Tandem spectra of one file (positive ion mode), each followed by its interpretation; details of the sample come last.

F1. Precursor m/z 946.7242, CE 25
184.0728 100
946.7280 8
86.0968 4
Likely formula C56H100NO8P ([M+H]+, ion C56H101NO8P+). Retention time: 14.5 min.
Fragment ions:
86.0968 C5H12N+
184.0728 C5H15NO4P+
946.7280 C56H101NO8P+ (precursor)

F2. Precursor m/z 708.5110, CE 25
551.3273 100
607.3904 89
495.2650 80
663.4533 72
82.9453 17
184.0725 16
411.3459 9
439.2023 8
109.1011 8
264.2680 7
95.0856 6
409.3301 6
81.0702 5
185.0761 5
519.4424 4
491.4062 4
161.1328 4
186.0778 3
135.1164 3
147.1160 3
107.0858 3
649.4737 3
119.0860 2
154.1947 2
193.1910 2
By mass alone: 109.1011 C8H13+, 95.0856 C7H11+, 81.0702 C6H9+. No formula scored well. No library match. Retention time: 14.9 min.

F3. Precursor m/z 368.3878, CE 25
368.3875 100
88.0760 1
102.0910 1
Likely formula C24H49NO ([M+H]+, ion C24H50NO+). Retention time: 14.2 min.
Fragment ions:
88.0760 C4H10NO+
102.0910 C5H12NO+
368.3875 C24H50NO+ (precursor)
Candidates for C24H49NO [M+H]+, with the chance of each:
tetracosanamide, CCCCCCCCCCCCCCCCCCCCCCCC(N)=O: 0.07
4-icosylmorpholine, CCCCCCCCCCCCCCCCCCCCN1CCOCC1: 0.05
none of these: 0.88

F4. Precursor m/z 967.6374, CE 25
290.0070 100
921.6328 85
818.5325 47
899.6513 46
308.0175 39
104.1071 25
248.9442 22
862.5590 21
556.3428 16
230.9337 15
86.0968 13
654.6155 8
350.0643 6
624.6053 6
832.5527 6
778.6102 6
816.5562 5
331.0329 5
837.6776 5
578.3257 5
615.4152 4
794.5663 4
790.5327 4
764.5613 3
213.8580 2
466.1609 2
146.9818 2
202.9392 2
Losses from the precursor: CH2O2 to 921.6328. By mass alone: 104.1071 C5H14NO+, 86.0968 C5H12N+. Possible markers: 104.1071 (choline). No formula scored well. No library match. Retention time: 14.0 min.

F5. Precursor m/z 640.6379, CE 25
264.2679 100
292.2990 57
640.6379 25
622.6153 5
A weak lead: Cer 44:2;O2, C44H85NO3, [M+H-2H2O]+. This ion alone may not settle the call. Retention time: 14.1 min.
Fragment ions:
264.2679 C18H34N+
640.6379 C44H82NO+ (precursor)

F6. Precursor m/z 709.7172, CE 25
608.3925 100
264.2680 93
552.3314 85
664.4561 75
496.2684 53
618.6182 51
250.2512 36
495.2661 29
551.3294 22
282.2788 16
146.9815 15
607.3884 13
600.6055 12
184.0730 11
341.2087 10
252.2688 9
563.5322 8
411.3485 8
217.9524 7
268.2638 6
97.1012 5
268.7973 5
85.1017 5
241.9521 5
By mass alone: 97.1012 C7H13+, 85.1017 C6H13+. No formula scored well. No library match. Retention time: 14.6 min.

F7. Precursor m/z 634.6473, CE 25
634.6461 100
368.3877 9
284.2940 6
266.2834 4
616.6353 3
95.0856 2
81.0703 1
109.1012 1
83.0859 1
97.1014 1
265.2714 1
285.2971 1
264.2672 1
By mass alone: 109.1012 C8H13+, 97.1014 C7H13+, 95.0856 C7H11+, 83.0859 C6H11+, 81.0703 C6H9+. No formula scored well. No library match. Retention time: 14.5 min.

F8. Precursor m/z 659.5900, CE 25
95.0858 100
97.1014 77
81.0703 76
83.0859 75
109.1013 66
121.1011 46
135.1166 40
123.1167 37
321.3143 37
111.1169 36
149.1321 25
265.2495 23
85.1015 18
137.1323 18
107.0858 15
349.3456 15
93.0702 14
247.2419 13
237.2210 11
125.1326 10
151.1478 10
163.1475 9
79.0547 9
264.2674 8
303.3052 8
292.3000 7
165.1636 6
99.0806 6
By mass alone: 165.1636 C12H21+, 151.1478 C11H19+, 149.1321 C11H17+, 137.1323 C10H17+, 135.1166 C10H15+, 125.1326 C9H17+, 123.1167 C9H15+, 121.1011 C9H13+, 111.1169 C8H15+, 109.1013 C8H13+, 107.0858 C8H11+, 99.0806 C6H11O+, 97.1014 C7H13+, 95.0858 C7H11+, 93.0702 C7H9+, 85.1015 C6H13+, 83.0859 C6H11+, 81.0703 C6H9+, 79.0547 C6H7+. No formula scored well. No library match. Retention time: 14.8 min.

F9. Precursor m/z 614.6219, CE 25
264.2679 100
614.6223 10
Probably Cer 42:1;O2, C42H83NO3, as [M+H-2H2O]+. Retention time: 15.2 min.
Fragment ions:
264.2679 C18H34N+
614.6223 C42H80NO+ (precursor)

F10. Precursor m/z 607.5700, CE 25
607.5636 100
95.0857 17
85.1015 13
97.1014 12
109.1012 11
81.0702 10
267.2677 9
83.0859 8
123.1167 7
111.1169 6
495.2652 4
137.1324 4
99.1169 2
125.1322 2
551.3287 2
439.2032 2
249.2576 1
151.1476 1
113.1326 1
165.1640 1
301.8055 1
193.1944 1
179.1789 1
By mass alone: 165.1640 C12H21+, 137.1324 C10H17+, 125.1322 C9H17+, 123.1167 C9H15+, 113.1326 C8H17+, 111.1169 C8H15+, 109.1012 C8H13+, 99.1169 C7H15+, 97.1014 C7H13+, 95.0857 C7H11+, 85.1015 C6H13+, 83.0859 C6H11+, 81.0702 C6H9+. No formula scored well. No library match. Retention time: 14.8 min.

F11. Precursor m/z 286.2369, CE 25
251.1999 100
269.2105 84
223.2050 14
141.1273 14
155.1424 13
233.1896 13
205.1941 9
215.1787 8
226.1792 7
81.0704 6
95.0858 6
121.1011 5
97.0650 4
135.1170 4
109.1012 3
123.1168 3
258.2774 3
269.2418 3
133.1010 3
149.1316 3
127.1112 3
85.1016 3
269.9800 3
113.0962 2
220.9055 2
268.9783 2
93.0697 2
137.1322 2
Likely formula C16H28O3 ([M+NH4]+, ion C16H32NO3+). Retention time: 14.3 min.
Fragment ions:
81.0704 C6H9+
95.0858 C7H11+
97.0650 C6H9O+
121.1011 C9H13+
135.1170 C10H15+
141.1273 C9H17O+
155.1424 C10H19O+
215.1787 C16H23+ loss of H9NO3
223.2050 C15H27O+ loss of CH5NO2
233.1896 C16H25O+ loss of 2 H2O + NH3
251.1999 C16H27O2+ loss of H2O + NH3
269.2105 C16H29O3+ loss of NH3

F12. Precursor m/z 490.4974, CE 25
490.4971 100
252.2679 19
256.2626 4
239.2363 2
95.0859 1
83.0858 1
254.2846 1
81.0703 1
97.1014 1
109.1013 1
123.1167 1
By mass alone: 97.1014 C7H13+, 95.0859 C7H11+, 83.0858 C6H11+, 81.0703 C6H9+. No formula scored well. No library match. Retention time: 14.4 min.

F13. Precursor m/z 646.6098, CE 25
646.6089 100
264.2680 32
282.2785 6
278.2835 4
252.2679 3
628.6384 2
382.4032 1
Formula candidates: C40H81NNaO3+ 0.08. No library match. Retention time: 14.5 min.

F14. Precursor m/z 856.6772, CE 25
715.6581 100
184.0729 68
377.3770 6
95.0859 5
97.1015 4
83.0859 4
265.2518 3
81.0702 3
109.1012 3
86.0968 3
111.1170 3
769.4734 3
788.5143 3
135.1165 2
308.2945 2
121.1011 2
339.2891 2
The ion is C49H95NO8P+. Retention time: 15.0 min.

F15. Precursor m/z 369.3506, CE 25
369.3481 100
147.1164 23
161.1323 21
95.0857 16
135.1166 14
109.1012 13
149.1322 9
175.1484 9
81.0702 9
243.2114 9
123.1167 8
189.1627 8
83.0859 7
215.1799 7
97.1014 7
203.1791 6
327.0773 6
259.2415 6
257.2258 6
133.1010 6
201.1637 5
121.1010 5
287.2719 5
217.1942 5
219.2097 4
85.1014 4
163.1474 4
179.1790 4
[M+H-2H2O]+ of C27H48O2; a weak lead is 5-beta-cholestan-3-beta,6-beta-diol, CC(C)CCCC(C)C1CCC2C3CC(O)C4CC(O)CCC4(C)C3CCC12C or something close to it. Class: Steroids and steroid derivatives. Retention time: 15.2 min.
Fragment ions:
81.0702 C6H9+
83.0859 C6H11+
85.1014 C6H13+
95.0857 C7H11+
97.1014 C7H13+
109.1012 C8H13+
121.1010 C9H13+
123.1167 C9H15+
133.1010 C10H13+
135.1166 C10H15+
147.1164 C11H15+
149.1322 C11H17+
161.1323 C12H17+
163.1474 C12H19+
175.1484 C13H19+
179.1790 C13H23+
201.1637 C15H21+
203.1791 C15H23+
215.1799 C16H23+
243.2114 C18H27+
257.2258 C19H29+
259.2415 C19H31+
369.3481 C27H45+ (precursor)
Candidates, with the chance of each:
Cholesterol, CC(C)CCCC(C)C1CCC2C3CC=C4CC(O)CCC4(C)C3CCC12C as [M+H-H2O]+: 0.30
5-beta-cholestan-3-beta,6-beta-diol, CC(C)CCCC(C)C1CCC2C3CC(O)C4CC(O)CCC4(C)C3CCC12C as [M+H-2H2O]+: 0.05
none of these: 0.65

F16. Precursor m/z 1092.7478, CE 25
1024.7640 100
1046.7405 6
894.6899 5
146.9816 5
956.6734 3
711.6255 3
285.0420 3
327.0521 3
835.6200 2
Tentative composition C53H98N13O11+. Retention time: 14.7 min.

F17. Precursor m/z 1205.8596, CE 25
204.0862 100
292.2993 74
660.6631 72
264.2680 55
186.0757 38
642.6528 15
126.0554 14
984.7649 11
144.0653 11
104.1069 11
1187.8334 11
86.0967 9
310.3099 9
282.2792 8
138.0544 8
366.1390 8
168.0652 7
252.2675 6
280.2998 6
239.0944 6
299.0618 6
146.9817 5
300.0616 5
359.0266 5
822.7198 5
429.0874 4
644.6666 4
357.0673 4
Likely formula C64H120N2O18 ([M+H]+, ion C64H121N2O18+). Class: Sphingolipids. Retention time: 14.3 min.
Fragment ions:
86.0967 C5H12N+
104.1069 C5H14NO+
126.0554 C6H8NO2+
138.0544 C7H8NO2+
144.0653 C6H10NO3+
168.0652 C8H10NO3+
186.0757 C8H12NO4+
204.0862 C8H14NO5+
264.2680 C18H34N+
280.2998 C19H38N+
282.2792 C18H36NO+
292.2993 C20H38N+
299.0618 C9H15O11+
310.3099 C20H40NO+
366.1390 C14H24NO10+
822.7198 C50H96NO7+
Candidates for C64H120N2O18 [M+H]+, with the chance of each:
GA2 d20:1/24:0, CCCCCCCCCCCCCCCC=CC(O)C(COC1OC(CO)C(OC2OC(CO)C(OC3OC(CO)C(O)C(O)C3NC(C)=O)C(O)C2O)C(O)C1O)NC(=O)CCCCCCCCCCCCCCCCCCCCCCC: 0.11
GA2 d18:1/26:0, CCCCCCCCCCCCCC=CC(O)C(COC1OC(CO)C(OC2OC(CO)C(OC3OC(CO)C(O)C(O)C3NC(C)=O)C(O)C2O)C(O)C1O)NC(=O)CCCCCCCCCCCCCCCCCCCCCCCCC: 0.03
none of these: 0.86

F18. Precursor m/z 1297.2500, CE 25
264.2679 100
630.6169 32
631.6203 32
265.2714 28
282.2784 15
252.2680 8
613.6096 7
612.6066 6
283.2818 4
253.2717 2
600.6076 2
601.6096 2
The ion is C84H163N2O6+. The selected precursor is its M+1 isotope peak. Retention time: 14.0 min.

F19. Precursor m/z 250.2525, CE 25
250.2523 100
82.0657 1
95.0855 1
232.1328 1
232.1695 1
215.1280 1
The ion is C17H32N+. This scan alone may not settle the call. Retention time: 14.6 min.
Fragment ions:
82.0657 C5H8N+
95.0855 C7H11+
250.2523 C17H32N+ (precursor)

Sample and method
Organism: Homo sapiens
MS platform: ABI Sciex 6600 TripleTOF
Genotype: wild type
Strain: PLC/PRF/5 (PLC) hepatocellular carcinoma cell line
Material: Cultured cells
Sample: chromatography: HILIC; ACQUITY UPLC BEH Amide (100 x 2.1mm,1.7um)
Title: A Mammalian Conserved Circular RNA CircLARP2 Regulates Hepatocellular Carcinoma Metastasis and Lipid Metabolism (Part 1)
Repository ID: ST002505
